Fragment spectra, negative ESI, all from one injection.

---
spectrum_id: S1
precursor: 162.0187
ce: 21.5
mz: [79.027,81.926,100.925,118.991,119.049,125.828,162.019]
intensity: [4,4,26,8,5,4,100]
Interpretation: Reads as inorganic or metal-containing ion. A better scan would help confirm this. The spectrum may be mixed. tR 2015 s.

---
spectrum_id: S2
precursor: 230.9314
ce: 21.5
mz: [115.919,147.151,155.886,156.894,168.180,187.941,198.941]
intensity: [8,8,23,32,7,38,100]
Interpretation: Reads as inorganic or metal-containing ion. tR 2015 s.

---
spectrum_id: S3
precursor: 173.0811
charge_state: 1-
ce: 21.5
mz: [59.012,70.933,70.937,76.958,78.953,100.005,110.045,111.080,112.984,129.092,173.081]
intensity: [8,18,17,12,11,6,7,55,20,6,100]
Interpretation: Neutral losses: CO2 to 129.092. tR 2015 s.

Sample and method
Organism: Solanum lycopersicum
Acquired on: Thermo Q Exactive Plus Orbitrap
Extract: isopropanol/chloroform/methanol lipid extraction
Material: roots
Strain: Moneymaker
Method: C30 reversed phase, negative mode
Treatment: control (no waterlogging)
Dataset: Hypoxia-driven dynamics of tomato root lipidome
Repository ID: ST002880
